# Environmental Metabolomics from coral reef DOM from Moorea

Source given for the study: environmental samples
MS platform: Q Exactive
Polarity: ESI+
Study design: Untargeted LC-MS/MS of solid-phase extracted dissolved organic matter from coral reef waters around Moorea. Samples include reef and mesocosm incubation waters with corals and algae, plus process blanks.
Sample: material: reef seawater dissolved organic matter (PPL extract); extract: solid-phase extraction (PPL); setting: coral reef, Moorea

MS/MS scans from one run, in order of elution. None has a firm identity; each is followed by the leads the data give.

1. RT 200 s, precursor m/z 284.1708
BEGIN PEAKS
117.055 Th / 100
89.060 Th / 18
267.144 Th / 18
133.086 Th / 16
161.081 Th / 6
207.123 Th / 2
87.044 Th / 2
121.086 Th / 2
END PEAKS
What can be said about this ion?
Tentatively COC(=O)COCCOCCOCCOCCO (C11H22O7, [M+NH4]+).
Possible structures for C11H22O7 [M+NH4]+ (probability): COC(=O)COCCOCCOCCOCCO (0.69) | none of these (0.31)
Annotated peaks: 89.060: C4H9O2+ | 117.055: C5H9O3+ | 133.086: C6H13O3+ | 267.144: C11H23O7+

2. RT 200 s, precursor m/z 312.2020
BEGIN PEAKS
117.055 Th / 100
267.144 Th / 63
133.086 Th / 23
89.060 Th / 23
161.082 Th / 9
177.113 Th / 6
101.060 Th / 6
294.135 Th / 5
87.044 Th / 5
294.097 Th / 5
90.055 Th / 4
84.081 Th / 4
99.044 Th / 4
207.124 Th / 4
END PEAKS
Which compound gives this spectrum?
C13H30NO7+; most likely C13H26O7 as [M+NH4]+. No structure assigned.
Annotated peaks: 87.044: C4H7O2+ | 89.060: C4H9O2+ | 101.060: C5H9O2+ | 117.055: C5H9O3+ | 133.086: C6H13O3+ | 161.082: C7H13O4+ | 177.113: C8H17O4+ | 267.144: C11H23O7+

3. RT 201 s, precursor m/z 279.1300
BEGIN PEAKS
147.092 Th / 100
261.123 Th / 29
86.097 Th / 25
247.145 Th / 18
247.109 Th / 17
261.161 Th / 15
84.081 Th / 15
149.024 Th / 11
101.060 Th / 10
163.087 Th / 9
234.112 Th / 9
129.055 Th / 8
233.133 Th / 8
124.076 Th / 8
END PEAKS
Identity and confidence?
Tentative formulas, best first: C9H19N4O6+ (56% of fragment height). If right, neutral C9H18N4O6, [M+H]+. Under C9H19N4O6+: main product ions: 129.055 C6H9O3+, 124.076 C7H10NO+, 101.060 C5H9O2+, 86.097 C5H12N+, 84.081 C5H10N+. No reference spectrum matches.

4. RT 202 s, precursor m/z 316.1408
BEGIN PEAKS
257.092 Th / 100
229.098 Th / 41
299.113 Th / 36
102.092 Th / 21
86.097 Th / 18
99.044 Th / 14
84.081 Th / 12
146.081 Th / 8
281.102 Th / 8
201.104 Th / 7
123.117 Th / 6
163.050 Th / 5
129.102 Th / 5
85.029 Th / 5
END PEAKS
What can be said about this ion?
Tentatively N=C(N)NCCC=C1NC(=O)N(C=Cc2ccc(O)cc2)C1=O (C15H17N5O3, [M+H]+).
Possible structures for C15H17N5O3 [M+H]+ (probability): N=C(N)NCCC=C1NC(=O)N(C=Cc2ccc(O)cc2)C1=O (0.64) | none of these (0.36)
Annotated peaks: 84.081: C5H10N+ | 85.029: C4H5O2+ | 86.097: C5H12N+ | 99.044: C5H7O2+ | 102.092: C5H12NO+ | 123.117: C9H15+ | 129.102: C6H13N2O+ | 146.081: C6H12NO3+ | 163.050: C8H7N2O2+ | 201.104: C12H13N2O+ | 229.098: C13H13N2O2+ | 257.092: C14H13N2O3+ | 299.113: C15H15N4O3+

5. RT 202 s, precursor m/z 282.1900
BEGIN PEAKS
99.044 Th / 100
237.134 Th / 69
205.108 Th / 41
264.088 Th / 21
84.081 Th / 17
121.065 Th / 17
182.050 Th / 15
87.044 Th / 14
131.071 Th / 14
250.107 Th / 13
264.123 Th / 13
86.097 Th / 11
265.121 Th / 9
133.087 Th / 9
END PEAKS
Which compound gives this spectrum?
Low-mass fragments fit 133.087 C6H13O3+, 121.065 C8H9O+, 86.097 C5H12N+, 84.081 C5H10N+. Possible markers: 84.081 (lysine or pipecolate immonium). No confident formula. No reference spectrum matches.

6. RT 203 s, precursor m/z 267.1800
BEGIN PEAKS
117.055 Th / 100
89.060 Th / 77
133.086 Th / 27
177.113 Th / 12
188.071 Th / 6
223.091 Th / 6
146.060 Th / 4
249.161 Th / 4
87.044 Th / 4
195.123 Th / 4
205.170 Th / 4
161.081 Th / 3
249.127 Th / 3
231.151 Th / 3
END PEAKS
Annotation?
C12H27O6+; most likely C12H26O6 as [M+H]+. No structure assigned. A better scan would help confirm this.
Annotated peaks: 89.060: C4H9O2+ | 117.055: C5H9O3+ | 133.086: C6H13O3+ | 177.113: C8H17O4+

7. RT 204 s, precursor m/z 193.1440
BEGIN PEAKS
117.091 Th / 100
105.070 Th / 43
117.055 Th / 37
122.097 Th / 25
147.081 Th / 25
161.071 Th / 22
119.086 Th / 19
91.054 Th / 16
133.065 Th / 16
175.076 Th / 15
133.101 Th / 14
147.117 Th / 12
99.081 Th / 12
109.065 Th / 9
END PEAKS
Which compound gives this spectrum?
C9H21O4+; most likely C9H20O4 as [M+H]+. No structure assigned.

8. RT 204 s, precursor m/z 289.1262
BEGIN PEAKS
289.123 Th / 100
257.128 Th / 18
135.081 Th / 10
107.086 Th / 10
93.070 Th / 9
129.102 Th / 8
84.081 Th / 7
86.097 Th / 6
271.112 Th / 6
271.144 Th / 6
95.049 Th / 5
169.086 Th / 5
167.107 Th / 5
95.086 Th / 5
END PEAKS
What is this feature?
Low-mass fragments fit 135.081 C9H11O+, 129.102 C6H13N2O+, 107.086 C8H11+, 95.086 C7H11+, 95.049 C6H7O+, 93.070 C7H9+, 86.097 C5H12N+, 84.081 C5H10N+. Possible markers: 86.097 (leucine or isoleucine immonium), 84.081 (lysine or pipecolate immonium). No confident formula. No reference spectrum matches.

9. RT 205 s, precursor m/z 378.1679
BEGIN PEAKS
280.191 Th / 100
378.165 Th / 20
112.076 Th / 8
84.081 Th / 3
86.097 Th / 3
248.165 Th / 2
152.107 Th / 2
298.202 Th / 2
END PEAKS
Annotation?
Mass differences fit H3PO4 to 280.191. Low-mass fragments fit 112.076 C6H10NO+. Tentative formulas, best first: C16H29NO7P+ (90% of fragment height). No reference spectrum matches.

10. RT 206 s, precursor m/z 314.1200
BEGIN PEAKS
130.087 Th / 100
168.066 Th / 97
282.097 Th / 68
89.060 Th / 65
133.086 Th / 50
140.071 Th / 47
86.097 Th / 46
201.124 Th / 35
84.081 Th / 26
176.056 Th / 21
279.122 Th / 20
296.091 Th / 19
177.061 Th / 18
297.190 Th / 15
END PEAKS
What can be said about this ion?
Low-mass fragments fit 140.071 C7H10NO2+, 133.086 C6H13O3+, 130.087 C6H12NO2+, 89.060 C4H9O2+, 86.097 C5H12N+, 84.081 C5H10N+. Possible markers: 133.086 (polyethylene glycol unit), 89.060 (polyethylene glycol unit), 86.097 (leucine or isoleucine immonium). No confident formula. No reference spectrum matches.

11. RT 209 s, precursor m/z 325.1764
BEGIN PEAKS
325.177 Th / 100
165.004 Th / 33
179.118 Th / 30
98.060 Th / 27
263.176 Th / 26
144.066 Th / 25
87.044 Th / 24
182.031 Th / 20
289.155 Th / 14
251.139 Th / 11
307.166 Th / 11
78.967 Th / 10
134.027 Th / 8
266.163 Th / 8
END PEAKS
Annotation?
Tentative composition C16H25N2O5+. A better scan would help confirm this.
Annotated peaks: 87.044: C4H7O2+ | 98.060: C5H8NO+ | 144.066: C6H10NO3+ | 179.118: C10H15N2O+ | 251.139: C13H19N2O3+ | 263.176: C15H23N2O2+ | 266.163: C14H22N2O3+• | 289.155: C16H21N2O3+ | 307.166: C16H23N2O4+ | 325.177: C16H25N2O5+ (precursor)

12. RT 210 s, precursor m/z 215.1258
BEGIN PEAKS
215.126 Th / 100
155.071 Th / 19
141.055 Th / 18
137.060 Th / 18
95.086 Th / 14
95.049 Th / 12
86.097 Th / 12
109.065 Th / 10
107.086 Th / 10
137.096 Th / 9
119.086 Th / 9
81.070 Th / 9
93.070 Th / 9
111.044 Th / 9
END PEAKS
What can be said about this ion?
Low-mass fragments fit 155.071 C8H11O3+, 141.055 C7H9O3+, 86.097 C5H12N+. Possible markers: 86.097 (leucine or isoleucine immonium). No confident formula. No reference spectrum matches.

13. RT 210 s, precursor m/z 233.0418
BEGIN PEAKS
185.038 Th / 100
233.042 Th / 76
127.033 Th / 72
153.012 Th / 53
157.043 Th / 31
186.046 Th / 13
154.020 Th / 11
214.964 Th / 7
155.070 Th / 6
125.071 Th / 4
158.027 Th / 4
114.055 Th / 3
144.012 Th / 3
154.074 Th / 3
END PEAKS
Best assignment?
Mass differences fit CH4S to 185.038. Tentative formulas, best first: C8H13N2O2S2+ (83% of fragment height). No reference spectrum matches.

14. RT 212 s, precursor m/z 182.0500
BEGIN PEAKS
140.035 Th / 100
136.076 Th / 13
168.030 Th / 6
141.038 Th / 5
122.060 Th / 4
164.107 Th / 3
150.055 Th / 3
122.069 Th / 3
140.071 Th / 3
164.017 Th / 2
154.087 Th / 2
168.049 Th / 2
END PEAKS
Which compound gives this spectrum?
Low-mass fragments fit 136.076 C8H10NO+. No confident formula. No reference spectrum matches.

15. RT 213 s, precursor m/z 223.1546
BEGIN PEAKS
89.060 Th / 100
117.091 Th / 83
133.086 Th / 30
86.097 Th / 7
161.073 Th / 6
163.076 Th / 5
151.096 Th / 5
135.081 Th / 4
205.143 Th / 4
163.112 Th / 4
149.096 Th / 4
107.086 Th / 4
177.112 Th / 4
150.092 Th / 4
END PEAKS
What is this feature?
Tentatively 3,6,9,12-Tetraoxatetradecan-1-ol, CCOCCOCCOCCOCCO (C10H22O5, [M+H]+).
Possible structures for C10H22O5 [M+H]+ (probability): 3,6,9,12-Tetraoxatetradecan-1-ol, CCOCCOCCOCCOCCO (0.56) | none of these (0.44)
Annotated peaks: 89.060: C4H9O2+ | 117.091: C6H13O2+ | 133.086: C6H13O3+ | 135.081: C9H11O+

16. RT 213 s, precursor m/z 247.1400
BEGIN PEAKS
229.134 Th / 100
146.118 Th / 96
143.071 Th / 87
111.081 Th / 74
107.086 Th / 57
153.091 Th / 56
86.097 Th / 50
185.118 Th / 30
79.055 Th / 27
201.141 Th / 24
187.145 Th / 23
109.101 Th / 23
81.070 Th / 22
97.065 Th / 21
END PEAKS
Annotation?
Low-mass fragments fit 146.118 C7H16NO2+, 111.081 C7H11O+, 109.101 C8H13+, 107.086 C8H11+, 86.097 C5H12N+. Possible markers: 86.097 (leucine or isoleucine immonium). No confident formula. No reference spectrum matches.

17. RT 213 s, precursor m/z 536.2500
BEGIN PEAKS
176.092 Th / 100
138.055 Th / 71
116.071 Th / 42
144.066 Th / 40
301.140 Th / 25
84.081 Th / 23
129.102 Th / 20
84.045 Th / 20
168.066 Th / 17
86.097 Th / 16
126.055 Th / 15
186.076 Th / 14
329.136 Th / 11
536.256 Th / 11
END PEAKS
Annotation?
Low-mass fragments fit 168.066 C8H10NO3+, 144.066 C6H10NO3+, 138.055 C7H8NO2+, 129.102 C6H13N2O+, 126.055 C6H8NO2+, 116.071 C5H10NO2+, 86.097 C5H12N+, 84.081 C5H10N+, 84.045 C4H6NO+. Possible markers: 86.097 (leucine or isoleucine immonium), 84.081 (lysine or pipecolate immonium), 84.045 (glutamate or glutamine fragment). No confident formula. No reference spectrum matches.

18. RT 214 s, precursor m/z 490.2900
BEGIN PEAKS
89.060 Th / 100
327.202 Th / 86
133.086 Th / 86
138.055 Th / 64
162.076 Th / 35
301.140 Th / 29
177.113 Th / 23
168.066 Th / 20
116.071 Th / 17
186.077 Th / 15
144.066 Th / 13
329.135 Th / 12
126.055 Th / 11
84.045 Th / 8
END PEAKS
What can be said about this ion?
Low-mass fragments fit 168.066 C8H10NO3+, 162.076 C6H12NO4+, 144.066 C6H10NO3+, 138.055 C7H8NO2+, 133.086 C6H13O3+, 126.055 C6H8NO2+, 116.071 C5H10NO2+, 89.060 C4H9O2+, 84.045 C4H6NO+. Possible markers: 133.086 (polyethylene glycol unit), 89.060 (polyethylene glycol unit). No confident formula. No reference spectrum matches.

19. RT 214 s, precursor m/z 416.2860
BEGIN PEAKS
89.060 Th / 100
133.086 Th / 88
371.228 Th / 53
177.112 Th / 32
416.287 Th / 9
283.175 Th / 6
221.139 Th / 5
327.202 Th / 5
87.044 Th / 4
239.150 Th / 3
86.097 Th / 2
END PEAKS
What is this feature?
C18H42NO9+; most likely C18H38O9 as [M+NH4]+. No structure assigned. Likely class: Organooxygen compounds.
Possible structures for C18H38O9 [M+NH4]+ (probability): 3,6,9,12,15,18,21,24-octaoxahexacosan-1-ol, CCOCCOCCOCCOCCOCCOCCOCCOCCO (0.41) | none of these (0.59)
Annotated peaks: 87.044: C4H7O2+ | 89.060: C4H9O2+ | 133.086: C6H13O3+ | 177.112: C8H17O4+ | 221.139: C10H21O5+ | 283.175: C12H27O7+ | 327.202: C14H31O8+ | 371.228: C16H35O9+ | 416.287: C18H42NO9+ (precursor)

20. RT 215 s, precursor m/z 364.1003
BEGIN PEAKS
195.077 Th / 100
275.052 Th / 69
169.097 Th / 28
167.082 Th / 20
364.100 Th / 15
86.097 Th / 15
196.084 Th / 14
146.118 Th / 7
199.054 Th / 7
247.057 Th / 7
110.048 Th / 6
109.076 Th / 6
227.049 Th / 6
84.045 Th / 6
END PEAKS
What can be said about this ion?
Low-mass fragments fit 169.097 C8H13N2O2+, 167.082 C8H11N2O2+, 146.118 C7H16NO2+, 109.076 C6H9N2+, 86.097 C5H12N+, 84.045 C4H6NO+. Possible markers: 86.097 (leucine or isoleucine immonium). Tentative formulas, best first: C13H22N3O5S2+ (97% of fragment height). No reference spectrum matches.

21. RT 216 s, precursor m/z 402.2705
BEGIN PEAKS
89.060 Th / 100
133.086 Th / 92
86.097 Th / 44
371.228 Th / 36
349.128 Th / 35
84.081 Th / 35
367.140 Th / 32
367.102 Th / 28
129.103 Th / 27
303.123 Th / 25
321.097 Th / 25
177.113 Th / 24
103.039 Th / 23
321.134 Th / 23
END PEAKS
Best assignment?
Tentative composition C17H40NO9+. A better scan would help confirm this.
Annotated peaks: 89.060: C4H9O2+ | 103.039: C4H7O3+ | 133.086: C6H13O3+ | 177.113: C8H17O4+ | 371.228: C16H35O9+

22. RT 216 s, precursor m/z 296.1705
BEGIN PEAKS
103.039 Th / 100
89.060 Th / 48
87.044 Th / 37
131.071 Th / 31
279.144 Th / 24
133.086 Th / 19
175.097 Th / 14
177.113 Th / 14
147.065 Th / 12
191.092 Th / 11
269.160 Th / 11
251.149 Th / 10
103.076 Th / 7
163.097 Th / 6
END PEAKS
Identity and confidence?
Tentatively 1,4,7,10,13,16-hexaoxacyclooctadecan-2-one, O=C1COCCOCCOCCOCCOCCO1 (C12H22O7, [M+NH4]+).
Possible structures for C12H22O7 [M+NH4]+ (probability): 1,4,7,10,13,16-hexaoxacyclooctadecan-2-one, O=C1COCCOCCOCCOCCOCCO1 (0.66) | none of these (0.34)
Annotated peaks: 87.044: C4H7O2+ | 89.060: C4H9O2+ | 103.039: C4H7O3+ | 103.076: C5H11O2+ | 131.071: C6H11O3+ | 133.086: C6H13O3+ | 147.065: C6H11O4+ | 163.097: C7H15O4+ | 175.097: C8H15O4+ | 177.113: C8H17O4+ | 191.092: C8H15O5+ | 251.149: C11H23O6+ | 269.160: C11H25O7+ | 279.144: C12H23O7+

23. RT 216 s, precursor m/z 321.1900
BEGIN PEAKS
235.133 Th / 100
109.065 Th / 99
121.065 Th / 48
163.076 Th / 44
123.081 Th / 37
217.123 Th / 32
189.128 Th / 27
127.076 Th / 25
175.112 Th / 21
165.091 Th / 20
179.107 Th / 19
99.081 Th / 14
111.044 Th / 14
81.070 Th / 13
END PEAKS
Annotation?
C15H29O7+; most likely C15H28O7 as [M+H]+. No structure assigned.
Annotated peaks: 81.070: C6H9+ | 99.081: C6H11O+ | 109.065: C7H9O+ | 111.044: C6H7O2+ | 121.065: C8H9O+ | 123.081: C8H11O+ | 127.076: C7H11O2+ | 163.076: C10H11O2+ | 165.091: C10H13O2+ | 175.112: C12H15O+ | 189.128: C13H17O+ | 217.123: C14H17O2+ | 235.133: C14H19O3+

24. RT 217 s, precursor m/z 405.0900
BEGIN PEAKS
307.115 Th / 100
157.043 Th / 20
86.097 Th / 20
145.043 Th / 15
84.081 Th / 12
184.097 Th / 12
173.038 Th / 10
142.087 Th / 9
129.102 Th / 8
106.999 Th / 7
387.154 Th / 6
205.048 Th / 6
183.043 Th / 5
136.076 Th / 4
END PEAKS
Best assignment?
[M+H]+ of C12H25N2O7PS2, probably CSSCCNC(=O)CCNC(=O)C(O)C(C)(C)COP(=O)(O)O.
Possible structures for C12H25N2O7PS2 [M+H]+ (probability): CSSCCNC(=O)CCNC(=O)C(O)C(C)(C)COP(=O)(O)O (0.72) | none of these (0.28)
Annotated peaks: 84.081: C5H10N+ | 86.097: C5H12N+ | 129.102: C6H13N2O+ | 136.076: C8H10NO+ | 142.087: C7H12NO2+ | 145.043: C5H9N2OS+ | 157.043: C6H9N2OS+ | 173.038: C6H9N2O2S+ | 184.097: C9H14NO3+ | 307.115: C12H23N2O3S2+

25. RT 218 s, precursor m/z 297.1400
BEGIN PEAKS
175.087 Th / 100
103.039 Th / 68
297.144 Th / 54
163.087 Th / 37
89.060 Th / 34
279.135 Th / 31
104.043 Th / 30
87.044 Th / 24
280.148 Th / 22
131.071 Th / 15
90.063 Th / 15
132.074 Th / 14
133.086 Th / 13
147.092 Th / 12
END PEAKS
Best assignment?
Low-mass fragments fit 147.092 C9H11N2+, 89.060 C4H9O2+, 87.044 C4H7O2+. Possible markers: 89.060 (polyethylene glycol unit). No confident formula. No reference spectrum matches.

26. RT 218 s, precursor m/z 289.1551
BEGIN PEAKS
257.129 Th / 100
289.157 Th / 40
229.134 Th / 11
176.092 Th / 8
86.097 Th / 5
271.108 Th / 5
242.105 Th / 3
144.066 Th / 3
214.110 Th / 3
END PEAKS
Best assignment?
Tentatively COC(=O)c1ccc(C)cc1C1=NC(C)(C(C)C)C(=O)N1 (C16H20N2O3, [M+H]+).
Possible structures for C16H20N2O3 [M+H]+ (probability): COC(=O)c1ccc(C)cc1C1=NC(C)(C(C)C)C(=O)N1 (0.61) | Imazamethabenz methyl (meta), COC(=O)c1cc(C)ccc1C1=NC(C)(C(C)C)C(=O)N1 (0.16) | Rollipyrrole, C=CC1=C(C)C(=O)NC1(C=C1NC(=O)C(CC)=C1C)OC (0.06) | CCC1=C(C)C(=O)NC1=Cc1[nH]c(C)c(C(=O)OC)c1C (0.04) | none of these (0.13)
Annotated peaks: 86.097: C5H12N+ | 229.134: C14H17N2O+ | 257.129: C15H17N2O2+ | 289.157: C16H21N2O3+ (precursor)

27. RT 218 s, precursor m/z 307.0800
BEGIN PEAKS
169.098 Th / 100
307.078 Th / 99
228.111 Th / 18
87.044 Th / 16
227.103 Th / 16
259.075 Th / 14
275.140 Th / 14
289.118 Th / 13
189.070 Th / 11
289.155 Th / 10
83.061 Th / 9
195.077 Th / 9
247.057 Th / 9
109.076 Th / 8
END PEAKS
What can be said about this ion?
Low-mass fragments fit 169.098 C8H13N2O2+, 109.076 C6H9N2+, 87.044 C4H7O2+, 83.061 C4H7N2+. No confident formula. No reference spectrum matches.

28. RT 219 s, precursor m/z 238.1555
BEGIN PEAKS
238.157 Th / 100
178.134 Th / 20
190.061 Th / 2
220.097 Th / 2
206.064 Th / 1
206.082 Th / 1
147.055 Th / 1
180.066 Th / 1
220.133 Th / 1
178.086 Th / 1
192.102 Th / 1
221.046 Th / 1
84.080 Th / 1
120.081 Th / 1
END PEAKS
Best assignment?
Tentative composition C12H20N3O2+. This ion alone may not settle the call.
Annotated peaks: 178.086: C10H12NO2+ | 178.134: C10H16N3+ | 192.102: C11H14NO2+ | 238.157: C12H20N3O2+ (precursor)

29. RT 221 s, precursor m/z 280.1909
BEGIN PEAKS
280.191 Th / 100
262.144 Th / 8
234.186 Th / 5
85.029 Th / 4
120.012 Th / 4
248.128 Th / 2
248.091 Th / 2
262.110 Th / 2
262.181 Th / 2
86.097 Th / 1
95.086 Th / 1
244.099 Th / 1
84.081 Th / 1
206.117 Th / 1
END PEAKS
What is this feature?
Tentative composition C16H26NO3+. A better scan would help confirm this.
